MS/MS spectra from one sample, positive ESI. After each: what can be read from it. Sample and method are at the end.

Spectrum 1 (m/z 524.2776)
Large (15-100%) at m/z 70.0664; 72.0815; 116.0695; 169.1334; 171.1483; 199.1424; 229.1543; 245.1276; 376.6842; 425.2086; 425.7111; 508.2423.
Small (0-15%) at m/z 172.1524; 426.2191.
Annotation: Fragments with one fitting formula: 169.1334 C9H17N2O+, 116.0695 C5H10NO2+, 72.0815 C4H10N+. No confident formula. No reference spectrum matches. Retention time: 3.6 min.

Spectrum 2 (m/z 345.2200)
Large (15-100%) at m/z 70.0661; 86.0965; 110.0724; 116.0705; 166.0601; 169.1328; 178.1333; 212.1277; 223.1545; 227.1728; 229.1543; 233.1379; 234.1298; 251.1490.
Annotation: Fragments with one fitting formula: 116.0705 C5H10NO2+, 86.0965 C5H12N+. No confident formula. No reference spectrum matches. Retention time: 3.7 min.

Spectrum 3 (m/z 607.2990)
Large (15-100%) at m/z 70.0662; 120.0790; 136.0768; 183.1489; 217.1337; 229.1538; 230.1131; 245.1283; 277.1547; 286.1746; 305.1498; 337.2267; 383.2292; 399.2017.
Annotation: No confident formula. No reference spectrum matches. Retention time: 4.0 min.

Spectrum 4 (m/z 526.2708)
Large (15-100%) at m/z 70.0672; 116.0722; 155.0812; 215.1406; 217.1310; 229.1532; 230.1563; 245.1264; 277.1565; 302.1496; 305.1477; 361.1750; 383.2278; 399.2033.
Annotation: No confident formula. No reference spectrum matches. Retention time: 4.1 min.

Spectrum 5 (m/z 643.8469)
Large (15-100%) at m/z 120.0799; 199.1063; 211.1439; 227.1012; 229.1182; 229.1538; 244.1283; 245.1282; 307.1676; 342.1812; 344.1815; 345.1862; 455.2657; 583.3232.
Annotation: Fragments with one fitting formula: 120.0799 C8H10N+. No confident formula. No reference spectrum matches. Retention time: 3.7 min.

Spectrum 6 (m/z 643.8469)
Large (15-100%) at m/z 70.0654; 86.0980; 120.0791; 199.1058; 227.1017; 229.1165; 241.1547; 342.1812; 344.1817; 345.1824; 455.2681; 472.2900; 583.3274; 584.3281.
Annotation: Fragments with one fitting formula: 70.0654 C4H8N+. No confident formula. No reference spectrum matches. Retention time: 4.2 min.

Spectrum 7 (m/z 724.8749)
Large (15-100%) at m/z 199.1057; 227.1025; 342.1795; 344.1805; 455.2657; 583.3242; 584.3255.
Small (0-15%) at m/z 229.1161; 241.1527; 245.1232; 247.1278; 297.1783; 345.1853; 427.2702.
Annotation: No confident formula. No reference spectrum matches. Retention time: 4.3 min.

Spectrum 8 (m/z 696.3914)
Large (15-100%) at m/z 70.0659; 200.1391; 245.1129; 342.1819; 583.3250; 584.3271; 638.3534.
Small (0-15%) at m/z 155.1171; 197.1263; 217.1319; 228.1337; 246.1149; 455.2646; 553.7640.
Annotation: No confident formula. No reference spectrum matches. Retention time: 4.1 min.

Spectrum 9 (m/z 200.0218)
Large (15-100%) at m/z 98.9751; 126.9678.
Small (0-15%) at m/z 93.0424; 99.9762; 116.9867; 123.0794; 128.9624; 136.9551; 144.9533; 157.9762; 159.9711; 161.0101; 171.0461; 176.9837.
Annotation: Reads as inorganic or metal-containing ion. (p = 0.80). Retention time: 4.6 min.

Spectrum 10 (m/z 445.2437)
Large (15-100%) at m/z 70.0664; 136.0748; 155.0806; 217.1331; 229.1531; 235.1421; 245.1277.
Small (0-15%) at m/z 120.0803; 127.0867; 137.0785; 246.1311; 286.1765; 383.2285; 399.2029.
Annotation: Precursor loses C2H6O to 399.2029. Fragments with one fitting formula: 127.0867 C6H11N2O+, 120.0803 C8H10N+. No confident formula. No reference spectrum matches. Retention time: 3.7 min.

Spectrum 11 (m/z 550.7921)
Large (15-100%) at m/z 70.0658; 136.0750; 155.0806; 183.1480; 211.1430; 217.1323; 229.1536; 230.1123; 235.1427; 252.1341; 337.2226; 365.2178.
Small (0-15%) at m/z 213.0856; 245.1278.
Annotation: Fragments with one fitting formula: 70.0658 C4H8N+. No confident formula. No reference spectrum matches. Retention time: 3.6 min.

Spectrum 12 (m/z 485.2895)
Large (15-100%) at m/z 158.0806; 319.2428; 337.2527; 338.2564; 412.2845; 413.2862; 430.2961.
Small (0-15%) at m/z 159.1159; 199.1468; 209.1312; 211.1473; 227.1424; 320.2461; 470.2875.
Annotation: Ion formula probably C29H41O6+. The call may need more than this one scan. Retention time: 4.7 min.

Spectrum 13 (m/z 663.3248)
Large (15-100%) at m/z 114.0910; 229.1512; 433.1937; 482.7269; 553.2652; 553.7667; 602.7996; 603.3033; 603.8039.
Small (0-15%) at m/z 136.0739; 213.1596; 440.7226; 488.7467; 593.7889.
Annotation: Precursor loses C2H4O2 to 603.3033. No confident formula. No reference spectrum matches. Retention time: 4.3 min.

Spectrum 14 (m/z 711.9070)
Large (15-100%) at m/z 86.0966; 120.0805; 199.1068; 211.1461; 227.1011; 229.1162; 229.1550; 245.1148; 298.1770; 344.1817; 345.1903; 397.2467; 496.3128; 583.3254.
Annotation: Fragments with one fitting formula: 120.0805 C8H10N+, 86.0966 C5H12N+. No confident formula. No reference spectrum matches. Retention time: 4.0 min.

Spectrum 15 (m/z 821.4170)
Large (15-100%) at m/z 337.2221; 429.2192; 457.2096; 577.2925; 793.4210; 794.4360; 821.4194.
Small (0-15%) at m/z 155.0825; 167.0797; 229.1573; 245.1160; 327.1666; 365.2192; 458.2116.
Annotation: Likely formula C41H56N8O10 ([M+H]+, ion C41H57N8O10+). A better scan would help confirm this. (p = 0.75). Retention time: 4.4 min.
Fragment ions: 167.0797 = C6H9N5O+•; 229.1573 = C16H21O+; 245.1160 = C15H17O3+; 793.4210 = C40H57N8O9+; 821.4194 = C41H57N8O10+ precursor

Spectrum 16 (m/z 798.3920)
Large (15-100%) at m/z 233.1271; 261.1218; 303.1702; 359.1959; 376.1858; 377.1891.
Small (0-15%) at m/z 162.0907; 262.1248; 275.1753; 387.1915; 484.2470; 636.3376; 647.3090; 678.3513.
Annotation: Likely formula C40H55N5O12 ([M+H]+, ion C40H56N5O12+). (p = 0.85). Retention time: 4.0 min.
Candidates for C40H55N5O12 [M+H]+, with the chance of each: CC(C)CC(NC(=O)C(Cc1ccccc1)NCC(=O)C(O)C(O)C(O)CO)C(=O)N1CCCC1C(=O)NC(Cc1ccc(O)cc1)C(=O)N1CCCC1C(=O)O (in silico) 0.11; something else 0.89
Fragment ions: 162.0907 = C10H12NO+; 233.1271 = C13H17N2O2+; 261.1218 = C14H17N2O3+; 275.1753 = C16H23N2O2+; 303.1702 = C17H23N2O3+; 359.1959 = C20H27N2O4+; 376.1858 = C19H26N3O5+; 387.1915 = C21H27N2O5+; 636.3376 = C34H46N5O7+; 678.3513 = C36H48N5O8+

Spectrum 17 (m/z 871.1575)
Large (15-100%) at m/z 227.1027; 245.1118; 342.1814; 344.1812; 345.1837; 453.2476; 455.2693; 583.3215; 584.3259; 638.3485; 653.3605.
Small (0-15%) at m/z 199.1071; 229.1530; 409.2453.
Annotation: No confident formula. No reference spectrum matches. Retention time: 4.3 min.

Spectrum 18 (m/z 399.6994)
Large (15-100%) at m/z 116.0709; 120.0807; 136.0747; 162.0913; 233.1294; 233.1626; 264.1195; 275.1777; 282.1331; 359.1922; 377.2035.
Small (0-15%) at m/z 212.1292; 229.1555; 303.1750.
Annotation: Fragments with one fitting formula: 120.0807 C8H10N+, 116.0709 C5H10NO2+. No confident formula. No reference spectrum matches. Retention time: 4.1 min.

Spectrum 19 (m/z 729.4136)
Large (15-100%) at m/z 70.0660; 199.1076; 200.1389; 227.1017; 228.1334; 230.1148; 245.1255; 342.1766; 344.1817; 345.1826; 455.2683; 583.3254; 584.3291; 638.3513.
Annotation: Precursor loses C3H9NO2 to 638.3513. No confident formula. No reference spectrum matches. Retention time: 4.2 min.

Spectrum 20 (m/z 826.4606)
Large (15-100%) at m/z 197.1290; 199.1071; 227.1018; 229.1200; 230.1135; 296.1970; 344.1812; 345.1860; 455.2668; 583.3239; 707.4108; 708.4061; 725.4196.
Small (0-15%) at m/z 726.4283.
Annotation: No confident formula. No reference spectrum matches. Retention time: 4.0 min.

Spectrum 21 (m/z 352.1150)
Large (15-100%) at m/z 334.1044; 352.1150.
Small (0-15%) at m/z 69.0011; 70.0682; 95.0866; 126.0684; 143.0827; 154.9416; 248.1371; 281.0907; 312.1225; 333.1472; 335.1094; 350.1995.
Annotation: Ion formula probably C20H18NO5+. A better scan would help confirm this. (p = 0.76). Retention time: 4.5 min.
Candidates for C20H18NO5 [M]+, with the chance of each: Berberastine, COc1ccc2cc3[n+](cc2c1OC)CC(O)c1cc2c(cc1-3)OCO2 0.16; something else 0.84
Fragment ions: 334.1044 = C20H16NO4+; 352.1150 = C20H18NO5+ precursor

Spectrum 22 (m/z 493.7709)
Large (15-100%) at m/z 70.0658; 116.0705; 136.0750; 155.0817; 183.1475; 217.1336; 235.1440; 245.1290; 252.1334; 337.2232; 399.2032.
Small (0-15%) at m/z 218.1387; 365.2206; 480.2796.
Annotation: Fragments with one fitting formula: 116.0705 C5H10NO2+, 70.0658 C4H8N+. No confident formula. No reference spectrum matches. Retention time: 3.8 min.

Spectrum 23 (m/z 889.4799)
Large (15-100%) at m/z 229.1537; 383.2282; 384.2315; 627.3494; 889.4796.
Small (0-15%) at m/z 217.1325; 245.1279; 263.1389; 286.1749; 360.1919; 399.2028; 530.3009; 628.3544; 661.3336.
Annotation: [M+H]+ of C46H64N8O10; a weak lead is CCC(C)C(NC(=O)C1CCCN1C(=O)CNC(=O)C1CCCN1C(=O)C(Cc1ccccc1)NC(=O)C1CCCN1C(=O)C(Cc1ccc(O)cc1)NC(=O)C(N)C(C)C)C(=O)O or something close to it. (p = 0.51). Retention time: 3.7 min.
Candidates for C46H64N8O10 [M+H]+, with the chance of each: CCC(C)C(NC(=O)C1CCCN1C(=O)CNC(=O)C1CCCN1C(=O)C(Cc1ccccc1)NC(=O)C1CCCN1C(=O)C(Cc1ccc(O)cc1)NC(=O)C(N)C(C)C)C(=O)O 0.38; something else 0.62
Fragment ions: 217.1325 = C13H17N2O+; 229.1537 = C11H21N2O3+; 245.1279 = C14H17N2O2+; 263.1389 = C14H19N2O3+; 889.4796 = C46H65N8O10+ precursor

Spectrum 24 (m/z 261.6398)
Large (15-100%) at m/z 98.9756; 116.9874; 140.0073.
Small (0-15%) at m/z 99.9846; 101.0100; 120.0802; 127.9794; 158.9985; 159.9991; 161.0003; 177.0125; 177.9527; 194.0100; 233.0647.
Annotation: Reads as inorganic or metal-containing ion. A better scan would help confirm this. (p = 0.78). Retention time: 4.6 min.

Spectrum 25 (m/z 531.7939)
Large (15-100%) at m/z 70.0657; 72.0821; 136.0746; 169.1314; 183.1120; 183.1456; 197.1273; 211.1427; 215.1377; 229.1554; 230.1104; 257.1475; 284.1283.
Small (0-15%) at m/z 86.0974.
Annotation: Fragments with one fitting formula: 70.0657 C4H8N+. No confident formula. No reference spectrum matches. Retention time: 3.8 min.

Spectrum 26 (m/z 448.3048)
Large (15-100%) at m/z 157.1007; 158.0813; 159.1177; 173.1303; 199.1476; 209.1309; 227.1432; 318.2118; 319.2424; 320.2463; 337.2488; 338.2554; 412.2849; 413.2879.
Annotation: Ion formula C26H42NO5+; adduct and structure open. (p = 1.00). Retention time: 4.7 min.
Fragment ions: 157.1007 = C12H13+; 158.0813 = C7H12NO3+; 199.1476 = C15H19+; 209.1309 = C16H17+; 227.1432 = C16H19O+; 319.2424 = C24H31+; 412.2849 = C26H38NO3+

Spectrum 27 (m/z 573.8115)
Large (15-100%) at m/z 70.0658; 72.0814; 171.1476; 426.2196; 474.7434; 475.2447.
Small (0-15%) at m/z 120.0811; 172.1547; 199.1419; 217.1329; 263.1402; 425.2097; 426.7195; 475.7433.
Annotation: Fragments with one fitting formula: 172.1547 C7H18N5+, 120.0811 C8H10N+, 72.0814 C4H10N+, 70.0658 C4H8N+. No confident formula. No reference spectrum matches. Retention time: 3.7 min.

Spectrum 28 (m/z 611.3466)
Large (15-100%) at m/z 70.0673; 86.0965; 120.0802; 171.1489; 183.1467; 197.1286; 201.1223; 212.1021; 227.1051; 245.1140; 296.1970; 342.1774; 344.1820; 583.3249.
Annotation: Fragments with one fitting formula: 120.0802 C8H10N+, 86.0965 C5H12N+. No confident formula. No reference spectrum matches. Retention time: 3.9 min.

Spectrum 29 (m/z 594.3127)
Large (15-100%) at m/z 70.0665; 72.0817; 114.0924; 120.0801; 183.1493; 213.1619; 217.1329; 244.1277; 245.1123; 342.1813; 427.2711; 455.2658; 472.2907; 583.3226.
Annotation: Fragments with one fitting formula: 120.0801 C8H10N+. No confident formula. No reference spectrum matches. Retention time: 3.9 min.

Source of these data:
MS platform: impact
Run type: medium control
Setting: static 24-well plate, 37 C
Medium: LB
Time: 72 h
Data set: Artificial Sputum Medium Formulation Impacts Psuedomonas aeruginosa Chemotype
Tags: artificial sputum medium, ASM, Biofilm
Repository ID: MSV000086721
